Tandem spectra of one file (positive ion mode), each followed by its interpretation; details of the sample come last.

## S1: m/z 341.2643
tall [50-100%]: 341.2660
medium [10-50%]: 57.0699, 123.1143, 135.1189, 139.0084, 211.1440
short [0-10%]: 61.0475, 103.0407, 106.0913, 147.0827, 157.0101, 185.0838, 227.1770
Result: Composition C18H38NaO4+; not identified further. This ion alone may not settle the call. Eluted at 2.7 min.

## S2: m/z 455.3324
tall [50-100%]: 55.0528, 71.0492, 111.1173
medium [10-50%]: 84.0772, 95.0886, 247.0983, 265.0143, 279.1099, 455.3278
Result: Tentative composition C24H48NaO6+. A better scan would help confirm this. Confidence 0.81. Eluted at 2.8 min.

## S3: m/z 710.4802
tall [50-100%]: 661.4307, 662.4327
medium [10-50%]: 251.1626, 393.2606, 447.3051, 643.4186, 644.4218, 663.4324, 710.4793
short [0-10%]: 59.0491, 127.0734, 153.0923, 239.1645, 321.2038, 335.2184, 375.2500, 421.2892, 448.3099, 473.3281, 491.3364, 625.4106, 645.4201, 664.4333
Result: Ranked ion formulas (unconfirmed): C39H68NO10+ (97% of fragment height). Eluted at 2.7 min.

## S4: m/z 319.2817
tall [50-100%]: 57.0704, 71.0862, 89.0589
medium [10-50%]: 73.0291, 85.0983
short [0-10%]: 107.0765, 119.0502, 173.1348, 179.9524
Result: Ion C18H39O4+, likely [M+H]+ of C18H38O4; structure open. A better scan would help confirm this. Confidence 0.77. Eluted at 2.7 min.
Candidates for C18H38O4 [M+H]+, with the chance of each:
Triethylene Glycol Monododecyl Ether, CCCCCCCCCCCCOCCOCCOCCO, p=0.20
2-[2-[2-(4-methylundecoxy)ethoxy]ethoxy]ethanol, CCCCCCCC(C)CCCOCCOCCOCCO, p=0.03
something else, p=0.77

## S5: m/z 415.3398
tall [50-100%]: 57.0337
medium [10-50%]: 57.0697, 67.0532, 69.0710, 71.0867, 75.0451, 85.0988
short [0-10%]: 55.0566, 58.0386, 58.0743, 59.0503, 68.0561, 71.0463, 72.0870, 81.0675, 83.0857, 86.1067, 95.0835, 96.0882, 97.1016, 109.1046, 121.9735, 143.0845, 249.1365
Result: Ion C24H47O5+, likely [M+H]+ of C24H46O5; structure open. Class: Glycerolipids. Confidence 0.77. Eluted at 2.9 min.
Candidates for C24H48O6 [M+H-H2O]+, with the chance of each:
3-(2,3-Dihydroxypropoxy)-2-hydroxypropyl stearate, CCCCCCCCCCCCCCCCCC(=O)OCC(O)COCC(O)CO, p=0.11
[2-(2,3-dihydroxypropoxy)-3-hydroxypropyl] octadecanoate, CCCCCCCCCCCCCCCCCC(=O)OCC(CO)OCC(O)CO, p=0.03
something else, p=0.86

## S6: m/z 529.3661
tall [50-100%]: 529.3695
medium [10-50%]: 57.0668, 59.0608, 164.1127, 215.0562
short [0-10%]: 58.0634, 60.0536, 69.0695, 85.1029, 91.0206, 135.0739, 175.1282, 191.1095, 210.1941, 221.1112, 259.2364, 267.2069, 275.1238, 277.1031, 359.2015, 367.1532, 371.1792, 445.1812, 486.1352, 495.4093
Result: Low-mass fragments fit 69.0695 C5H9+, 59.0608 C2H7N2+, 58.0634 C3H8N+. Eluted at 2.7 min.

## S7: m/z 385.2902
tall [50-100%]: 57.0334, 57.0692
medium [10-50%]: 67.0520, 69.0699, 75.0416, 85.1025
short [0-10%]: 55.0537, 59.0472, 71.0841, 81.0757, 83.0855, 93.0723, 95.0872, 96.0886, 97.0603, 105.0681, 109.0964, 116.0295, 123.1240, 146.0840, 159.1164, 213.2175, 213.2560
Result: [M+Na]+ of C20H42O5; a weak lead is 3,6,9,12-Tetraoxatetracosan-1-ol, CCCCCCCCCCCCOCCOCCOCCOCCO or something close to it. Class: Organooxygen compounds. This ion alone may not settle the call. Confidence 0.55. Eluted at 2.7 min.

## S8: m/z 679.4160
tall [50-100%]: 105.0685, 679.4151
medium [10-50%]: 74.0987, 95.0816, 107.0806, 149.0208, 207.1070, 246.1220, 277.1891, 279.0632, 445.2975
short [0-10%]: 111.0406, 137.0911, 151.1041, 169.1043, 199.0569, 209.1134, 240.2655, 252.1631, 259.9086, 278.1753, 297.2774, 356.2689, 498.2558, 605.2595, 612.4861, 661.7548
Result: [M+Na]+ of C39H60O8; best candidate, uncertain: CC(C)(C)c1cc(CCC(=O)OCC(CO)(CO)COC(=O)CCc2cc(C(C)(C)C)c(O)c(C(C)(C)C)c2)cc(C(C)(C)C)c1O. This ion alone may not settle the call. Confidence 0.58. Eluted at 2.8 min.

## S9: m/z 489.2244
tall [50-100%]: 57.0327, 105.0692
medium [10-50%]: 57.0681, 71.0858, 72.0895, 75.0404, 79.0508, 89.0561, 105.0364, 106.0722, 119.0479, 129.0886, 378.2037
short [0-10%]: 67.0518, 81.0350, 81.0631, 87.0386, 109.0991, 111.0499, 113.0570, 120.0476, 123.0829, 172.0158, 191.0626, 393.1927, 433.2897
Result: Low-mass fragments fit 71.0858 C5H11+, 57.0681 C4H9+, 57.0327 C3H5O+. Eluted at 2.7 min.

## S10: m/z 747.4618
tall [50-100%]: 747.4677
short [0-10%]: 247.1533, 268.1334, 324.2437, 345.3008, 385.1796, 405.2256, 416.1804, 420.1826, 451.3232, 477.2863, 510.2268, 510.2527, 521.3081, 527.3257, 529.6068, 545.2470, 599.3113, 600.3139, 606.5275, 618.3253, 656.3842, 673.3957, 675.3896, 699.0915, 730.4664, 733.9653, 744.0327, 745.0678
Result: Composition C40H68NaO11+; not identified further. A better scan would help confirm this. Eluted at 2.8 min.

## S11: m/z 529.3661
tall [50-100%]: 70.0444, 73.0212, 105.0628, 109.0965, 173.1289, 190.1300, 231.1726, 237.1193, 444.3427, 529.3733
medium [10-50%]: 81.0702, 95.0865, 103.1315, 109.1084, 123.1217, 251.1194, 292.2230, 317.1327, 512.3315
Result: Low-mass fragments fit 95.0865 C7H11+, 81.0702 C6H9+. Eluted at 2.7 min.

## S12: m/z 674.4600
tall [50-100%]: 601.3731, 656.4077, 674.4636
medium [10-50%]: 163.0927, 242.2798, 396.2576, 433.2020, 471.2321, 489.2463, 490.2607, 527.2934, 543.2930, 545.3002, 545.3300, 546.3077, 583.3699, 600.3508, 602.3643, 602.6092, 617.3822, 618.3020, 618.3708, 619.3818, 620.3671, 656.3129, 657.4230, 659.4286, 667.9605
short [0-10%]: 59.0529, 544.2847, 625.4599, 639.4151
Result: Composition C39H64NO8+; not identified further. A better scan would help confirm this. Eluted at 2.8 min.

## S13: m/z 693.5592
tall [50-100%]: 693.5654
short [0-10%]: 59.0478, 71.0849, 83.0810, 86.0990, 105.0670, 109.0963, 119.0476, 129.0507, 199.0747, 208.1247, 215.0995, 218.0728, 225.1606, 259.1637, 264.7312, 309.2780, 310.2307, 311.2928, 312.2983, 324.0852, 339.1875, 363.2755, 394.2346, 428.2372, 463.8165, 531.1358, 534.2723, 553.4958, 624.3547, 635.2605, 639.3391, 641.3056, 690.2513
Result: Low-mass fragments fit 71.0849 C5H11+, 59.0478 C3H7O+. Eluted at 2.8 min.

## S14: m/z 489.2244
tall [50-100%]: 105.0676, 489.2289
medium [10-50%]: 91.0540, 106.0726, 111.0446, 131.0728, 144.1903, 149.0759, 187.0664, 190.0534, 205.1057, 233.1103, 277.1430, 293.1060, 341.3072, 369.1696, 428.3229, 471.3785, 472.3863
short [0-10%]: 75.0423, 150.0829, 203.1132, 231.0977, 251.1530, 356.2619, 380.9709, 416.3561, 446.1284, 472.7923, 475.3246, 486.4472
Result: Low-mass fragments fit 91.0540 C7H7+, 75.0423 C3H7O2+. Eluted at 2.7 min.

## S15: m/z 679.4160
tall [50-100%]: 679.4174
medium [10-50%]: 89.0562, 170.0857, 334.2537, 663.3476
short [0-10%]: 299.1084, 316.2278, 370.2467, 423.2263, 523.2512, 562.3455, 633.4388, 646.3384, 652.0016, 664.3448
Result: Composition C39H60NaO8+; not identified further. This ion alone may not settle the call. Eluted at 2.8 min.

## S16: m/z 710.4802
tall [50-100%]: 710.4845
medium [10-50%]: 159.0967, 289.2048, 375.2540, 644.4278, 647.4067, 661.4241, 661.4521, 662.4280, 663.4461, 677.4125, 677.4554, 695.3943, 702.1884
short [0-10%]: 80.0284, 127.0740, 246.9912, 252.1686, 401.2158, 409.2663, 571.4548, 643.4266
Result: Ranked ion formulas (unconfirmed): C39H68NO10+ (77% of fragment height). Eluted at 2.7 min.

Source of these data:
Organism or sample type: Antarctic bacteria
Instrument: Agilent QTOF
Preparation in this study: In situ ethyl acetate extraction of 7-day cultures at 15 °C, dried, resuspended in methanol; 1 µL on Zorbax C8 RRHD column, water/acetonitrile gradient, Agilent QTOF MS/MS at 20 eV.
Treatment: sodium nitroprusside (SNP)
Data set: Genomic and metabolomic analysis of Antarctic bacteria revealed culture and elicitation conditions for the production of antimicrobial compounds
